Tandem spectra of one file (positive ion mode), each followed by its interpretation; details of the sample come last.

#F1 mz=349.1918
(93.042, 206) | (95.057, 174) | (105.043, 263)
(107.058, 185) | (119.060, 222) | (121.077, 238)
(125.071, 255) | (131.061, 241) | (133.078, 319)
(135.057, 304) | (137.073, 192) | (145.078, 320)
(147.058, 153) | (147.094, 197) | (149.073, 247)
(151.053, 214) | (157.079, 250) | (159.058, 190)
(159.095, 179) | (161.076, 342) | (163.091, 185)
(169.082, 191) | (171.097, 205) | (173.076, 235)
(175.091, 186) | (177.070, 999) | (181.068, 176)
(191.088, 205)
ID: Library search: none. No formula scored well. Low-mass fragments fit 125.071 C6H9N2O+, 119.060 C7H7N2+. Observed at 1.9 min.

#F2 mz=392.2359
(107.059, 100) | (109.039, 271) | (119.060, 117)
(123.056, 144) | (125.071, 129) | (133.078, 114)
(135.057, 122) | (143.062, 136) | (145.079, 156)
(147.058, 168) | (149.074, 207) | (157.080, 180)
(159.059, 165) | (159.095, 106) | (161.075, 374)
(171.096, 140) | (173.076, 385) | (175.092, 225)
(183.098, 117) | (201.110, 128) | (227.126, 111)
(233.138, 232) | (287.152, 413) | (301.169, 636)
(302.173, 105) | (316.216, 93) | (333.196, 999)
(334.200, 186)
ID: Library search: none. No formula scored well. Low-mass fragments fit 125.071 C6H9N2O+, 123.056 C6H7N2O+, 119.060 C7H7N2+. Observed at 2.4 min.

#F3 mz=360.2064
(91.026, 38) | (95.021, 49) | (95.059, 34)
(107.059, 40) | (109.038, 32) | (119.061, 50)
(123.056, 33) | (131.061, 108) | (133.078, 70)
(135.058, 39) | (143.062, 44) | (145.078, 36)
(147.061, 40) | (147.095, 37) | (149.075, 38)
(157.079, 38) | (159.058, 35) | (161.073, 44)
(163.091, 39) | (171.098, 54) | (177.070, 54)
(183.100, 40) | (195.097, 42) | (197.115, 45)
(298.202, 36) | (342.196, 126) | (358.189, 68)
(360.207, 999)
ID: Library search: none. No formula scored well. Neutral losses: H2O to 342.196. Low-mass fragments fit 119.061 C7H7N2+. Observed at 2.5 min.

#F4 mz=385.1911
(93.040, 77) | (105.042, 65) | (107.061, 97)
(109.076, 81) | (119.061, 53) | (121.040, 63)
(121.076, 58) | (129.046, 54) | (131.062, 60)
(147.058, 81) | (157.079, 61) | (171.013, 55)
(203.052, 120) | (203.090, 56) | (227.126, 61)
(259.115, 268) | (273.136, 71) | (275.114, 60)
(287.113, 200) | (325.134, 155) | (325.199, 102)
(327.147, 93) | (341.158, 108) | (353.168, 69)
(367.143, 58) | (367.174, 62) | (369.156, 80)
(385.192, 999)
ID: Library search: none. No formula scored well. Low-mass fragments fit 109.076 C6H9N2+. Observed at 2.6 min.

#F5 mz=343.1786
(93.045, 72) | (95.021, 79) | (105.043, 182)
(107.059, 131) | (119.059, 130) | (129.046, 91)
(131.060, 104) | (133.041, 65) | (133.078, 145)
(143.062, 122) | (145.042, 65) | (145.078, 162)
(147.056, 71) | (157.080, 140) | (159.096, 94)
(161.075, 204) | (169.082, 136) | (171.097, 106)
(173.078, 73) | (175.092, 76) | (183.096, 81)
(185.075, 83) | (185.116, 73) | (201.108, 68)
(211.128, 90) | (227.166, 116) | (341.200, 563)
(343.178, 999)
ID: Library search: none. No formula scored well. Low-mass fragments fit 93.045 C5H5N2+. Observed at 2.9 min.

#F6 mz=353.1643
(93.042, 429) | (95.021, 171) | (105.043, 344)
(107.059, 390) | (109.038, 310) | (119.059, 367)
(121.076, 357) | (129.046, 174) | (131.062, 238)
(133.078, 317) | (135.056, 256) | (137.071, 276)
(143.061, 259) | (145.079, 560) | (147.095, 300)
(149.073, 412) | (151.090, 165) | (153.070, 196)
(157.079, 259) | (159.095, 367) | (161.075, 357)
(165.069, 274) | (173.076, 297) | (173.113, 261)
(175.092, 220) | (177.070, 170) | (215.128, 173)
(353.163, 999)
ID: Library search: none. No formula scored well. Low-mass fragments fit 137.071 C7H9N2O+. Observed at 3.0 min.

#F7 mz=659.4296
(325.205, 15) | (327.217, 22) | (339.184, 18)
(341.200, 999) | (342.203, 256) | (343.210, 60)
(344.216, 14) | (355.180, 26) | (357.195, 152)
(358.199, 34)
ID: Ion formula probably C40H60NaO6+. This scan alone may not settle the call. Some main peaks are unassigned, so the spectrum may be mixed. Observed at 3.3 min.

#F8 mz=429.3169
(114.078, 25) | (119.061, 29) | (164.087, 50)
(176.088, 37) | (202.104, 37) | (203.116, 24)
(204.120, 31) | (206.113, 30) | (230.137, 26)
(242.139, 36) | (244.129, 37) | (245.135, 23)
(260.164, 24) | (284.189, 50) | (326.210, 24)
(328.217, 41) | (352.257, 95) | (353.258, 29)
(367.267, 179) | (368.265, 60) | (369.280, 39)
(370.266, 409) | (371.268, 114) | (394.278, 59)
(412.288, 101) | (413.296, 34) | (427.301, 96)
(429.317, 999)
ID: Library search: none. No formula scored well. Neutral losses: H2O + NH3 to 394.278. Observed at 3.3 min.

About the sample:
Organism or sample type: Sarcophyton glaucum
MS platform: maXis
Sample metadata: extract: dichloromethane-methanol (1:1); method: C18 reverse phase, ESI positive, maXis; latitude and longitude as deposited: 7.21 N, 134.38 E; genotype: clade D; material: soft coral tissue, dried
Dataset: Sarcophyton coral samples from Palau
